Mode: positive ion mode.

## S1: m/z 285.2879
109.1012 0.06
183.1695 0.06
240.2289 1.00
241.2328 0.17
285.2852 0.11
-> The ion is C17H37N2O+. A better scan would help confirm this. Much of the strong signal is not assigned to this ion. RT 385 s.

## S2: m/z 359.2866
226.2139 1.00 C14H28NO+
227.2171 0.16
240.2298 0.19 C15H30NO+
241.2337 0.06
254.2498 0.05 C16H32NO+
-> Ion C19H39N2O4+, likely [M+H]+ of C19H38N2O4; structure open. RT 398 s.
Structure candidates for C19H38N2O4 [M+H]+, most likely first: 0.14 CCCCCCCCCCCC(=O)NCCN(CCO)C(C)C(=O)O | 0.11 CCCCCCCCCCCC(=O)NCCN(CCO)CCC(=O)O | 0.75 something else

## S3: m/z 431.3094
254.2452 0.57 C16H32NO+
255.2471 0.10
298.2705 1.00 C18H36NO2+
299.2733 0.20
300.2794 0.07
312.2498 0.29 C18H34NO3+
313.2520 0.05
-> [M+H]+ of C22H42N2O6; a weak lead is CCCCCCCCCCCCCC(=O)N(CCO)CCN(CC(=O)O)CC(=O)O or something close to it. RT 415 s.
Structure candidates for C22H42N2O6 [M+H]+, most likely first: 0.68 CCCCCCCCCCCCCC(=O)N(CCO)CCN(CC(=O)O)CC(=O)O | 0.32 something else

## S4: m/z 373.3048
254.2461 0.15 C16H32NO+
268.2618 1.00 C17H34NO+
269.2648 0.19
270.2668 0.03
-> Likely CCCCCCCCCCCCCC(=O)NCCN(CCO)CC(=O)O or a close isomer (C20H40N2O4, [M+H]+). Likely class: Carboxylic acids and derivatives. A better scan would help confirm this. RT 425 s.
Structure candidates for C20H40N2O4 [M+H]+, most likely first: 0.76 CCCCCCCCCCCCCC(=O)NCCN(CCO)CC(=O)O | 0.24 something else

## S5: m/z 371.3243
253.2137 0.11 C16H29O2+
268.2610 1.00 C17H34NO+
269.2645 0.16
-> Tentative composition C21H43N2O3+. RT 430 s.

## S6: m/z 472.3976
98.0975 0.10 C6H12N+
114.0912 0.06 C6H12NO+
116.1074 0.04 C6H14NO+
156.1369 0.37 C9H18NO+
157.1387 0.05
174.1474 1.00 C9H20NO2+
175.1495 0.15
263.2340 0.03
321.2784 0.04
339.2849 0.17
340.2899 0.06
454.3882 0.07 C27H52NO4+
472.3968 0.55 C27H54NO5+ precursor
-> Tentative composition C27H54NO5+. RT 433 s.

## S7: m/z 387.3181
136.9213 0.14
154.9324 0.07
172.9418 0.05
254.2448 1.00 C16H32NO+
255.2494 0.21
268.2622 0.08 C17H34NO+
305.1019 0.07
324.1225 0.06
-> Tentative composition C21H43N2O4+. RT 443 s.
Structure candidates for C21H42N2O4 [M+H]+, most likely first: 0.36 CCCCCCCCCCCCCC(=O)NCCN(CCO)CCC(=O)O | 0.10 CCCCCCCCCCCCCC(=O)NCCN(CCO)C(C)C(=O)O | 0.54 something else

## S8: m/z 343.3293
255.2269 0.11
282.2765 1.00 C18H36NO+
283.2789 0.20
284.2814 0.03
326.3018 0.13 C20H40NO2+
327.3055 0.04
-> Ion C20H43N2O2+, likely [M+H]+ of C20H42N2O2; structure open. RT 464 s.
Structure candidates for C20H42N2O2 [M+H]+, most likely first: 0.30 N-[2-(2-hydroxyethylamino)ethyl]hexadecanamide, CCCCCCCCCCCCCCCC(=O)NCCNCCO | 0.09 CCCCCCCCCCCCCCCC(=O)N(CCN)CCO (in silico) | 0.61 something else

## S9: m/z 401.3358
281.2451 0.41 C18H33O2+
282.2766 1.00 C18H36NO+
283.2798 0.21
-> [M+H]+ of C22H44N2O4; a weak lead is CCCCCCCCCCCCCCCC(=O)NCCN(CCO)CC(=O)O or something close to it. Likely class: Carboxylic acids and derivatives. RT 465 s.
Structure candidates for C22H44N2O4 [M+H]+, most likely first: 0.62 CCCCCCCCCCCCCCCC(=O)NCCN(CCO)CC(=O)O | 0.38 something else

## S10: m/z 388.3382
225.1500 0.05
243.1581 0.04
261.1700 0.11
269.1752 0.06
269.2452 1.00 C17H33O2+
270.2483 0.16
281.2483 0.04
287.1841 0.09
367.1443 0.03
388.3408 0.10 C22H46NO4+ precursor
-> Tentative composition C22H46NO4+. A better scan would help confirm this. RT 467 s.

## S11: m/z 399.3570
281.2454 0.10 C18H33O2+
296.2935 1.00 C19H38NO+
297.2958 0.18
-> Likely pendecamaine, CCCCCCCCCCCCCCCC(=O)NCCC[N+](C)(C)CC(=O)[O-] or a close isomer (C23H46N2O3, [M+H]+). Likely class: Carboxylic acids and derivatives. RT 473 s.
Structure candidates for C23H46N2O3 [M+H]+, most likely first: 0.80 pendecamaine, CCCCCCCCCCCCCCCC(=O)NCCC[N+](C)(C)CC(=O)[O-] | 0.20 something else

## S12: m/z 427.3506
98.0608 0.04
307.2586 0.10 C15H35N2O4+
308.2923 1.00 C20H38NO+
309.2961 0.25
310.2993 0.06
427.3460 0.03
-> [M+H]+ of C24H46N2O4; a weak lead is CCCCCCCCC=CCCCCCCCC(=O)NCCN(CCO)CC(=O)O or something close to it. Likely class: Carboxylic acids and derivatives. RT 479 s.
Structure candidates for C24H46N2O4 [M+H]+, most likely first: 0.67 CCCCCCCCC=CCCCCCCCC(=O)NCCN(CCO)CC(=O)O | 0.03 CCCCCCCCC=CCCCCCCCC(=O)NCC[N+]([O-])(CC)CC(=O)O (in silico) | 0.30 something else

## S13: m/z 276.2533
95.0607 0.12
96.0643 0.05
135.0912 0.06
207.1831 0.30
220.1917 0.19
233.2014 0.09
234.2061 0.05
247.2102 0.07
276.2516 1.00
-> Precursor loses C3H6 to 234.2061, C4H8 to 220.1917. No formula scored well. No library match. RT 490 s.

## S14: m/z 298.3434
158.1892 0.12 C10H24N+
184.2058 0.05 C12H26N+
186.2189 0.16
298.3444 1.00 C20H44N+ precursor
-> The ion is C20H44N+. Likely class: Organonitrogen compounds. RT 493 s.

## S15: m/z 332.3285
103.0558 0.03
104.0610 0.04
115.0537 0.03
117.0711 0.07 C9H9+
119.0859 1.00 C9H11+
120.0876 0.12
212.2356 0.17 C14H30N+
214.2504 0.04 C14H32N+
332.3268 0.09
-> [M]+ of C23H42N; a weak lead is dodecyl-[(4-ethylphenyl)methyl]-dimethylazanium, CCCCCCCCCCCC[N+](C)(C)Cc1ccc(CC)cc1 or something close to it. RT 500 s.
Structure candidates for C23H42N [M]+, most likely first: 0.59 dodecyl-[(4-ethylphenyl)methyl]-dimethylazanium, CCCCCCCCCCCC[N+](C)(C)Cc1ccc(CC)cc1 | 0.41 something else

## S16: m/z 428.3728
309.2771 1.00 C20H37O2+
310.2805 0.22
428.3715 0.10 C25H50NO4+ precursor
-> [M]+ of C25H50NO4; a weak lead is CCCCCCCCC=CCCCCCCCC(=O)OCC[N+](C)(CCO)CCO or something close to it. RT 505 s.
Structure candidates for C25H50NO4 [M]+, most likely first: 0.59 CCCCCCCCC=CCCCCCCCC(=O)OCC[N+](C)(CCO)CCO | 0.41 something else

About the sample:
Study organism: Homo sapiens
Acquired on: maXis
Health: no asthma
Material: child mattress dust
Study: Mattress Dust
MassIVE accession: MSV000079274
